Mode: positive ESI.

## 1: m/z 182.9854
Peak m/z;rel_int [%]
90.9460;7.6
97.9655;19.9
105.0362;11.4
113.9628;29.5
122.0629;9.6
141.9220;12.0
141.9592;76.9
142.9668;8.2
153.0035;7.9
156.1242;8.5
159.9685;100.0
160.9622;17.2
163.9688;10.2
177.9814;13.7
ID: Reads as inorganic or metal-containing ion. Observed at 433 s.

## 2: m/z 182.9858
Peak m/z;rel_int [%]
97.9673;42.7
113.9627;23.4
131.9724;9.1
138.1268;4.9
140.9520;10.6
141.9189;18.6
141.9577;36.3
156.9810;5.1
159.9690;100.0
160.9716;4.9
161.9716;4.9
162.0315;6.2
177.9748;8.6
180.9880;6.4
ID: Reads as inorganic or metal-containing ion. Observed at 437 s.

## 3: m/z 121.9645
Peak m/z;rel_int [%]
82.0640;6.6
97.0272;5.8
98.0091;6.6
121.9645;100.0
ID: Reads as inorganic or metal-containing ion. A better scan would help confirm this. Observed at 438 s.

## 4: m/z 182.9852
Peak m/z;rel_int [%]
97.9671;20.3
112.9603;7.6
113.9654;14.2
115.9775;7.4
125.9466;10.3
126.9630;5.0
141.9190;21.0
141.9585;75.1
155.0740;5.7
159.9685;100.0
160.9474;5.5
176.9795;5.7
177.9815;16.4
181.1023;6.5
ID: Reads as inorganic or metal-containing ion. Observed at 434 s.

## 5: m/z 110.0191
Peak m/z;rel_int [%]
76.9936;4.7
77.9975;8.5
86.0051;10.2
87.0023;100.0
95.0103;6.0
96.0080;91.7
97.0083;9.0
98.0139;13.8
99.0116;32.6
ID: Reads as magnesium adduct ion (MgC2H7O2Na+). Observed at 434 s.

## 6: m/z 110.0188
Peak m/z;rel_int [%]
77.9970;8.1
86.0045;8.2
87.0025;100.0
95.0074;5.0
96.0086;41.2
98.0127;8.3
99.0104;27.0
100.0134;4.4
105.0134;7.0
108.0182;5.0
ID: Reads as magnesium adduct ion (MgC2H7O2Na+). Observed at 438 s.

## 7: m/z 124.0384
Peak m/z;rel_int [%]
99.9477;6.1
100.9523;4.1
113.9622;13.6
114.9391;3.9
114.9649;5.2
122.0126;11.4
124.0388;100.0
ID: Ion formula C6H6NO2+; adduct and structure open. A better scan would help confirm this. Observed at 433 s.

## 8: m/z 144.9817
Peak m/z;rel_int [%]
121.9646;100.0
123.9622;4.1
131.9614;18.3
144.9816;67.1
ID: Reads as inorganic or metal-containing ion. Observed at 436 s.

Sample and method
MS platform: maXis
Run type: blank
Dataset: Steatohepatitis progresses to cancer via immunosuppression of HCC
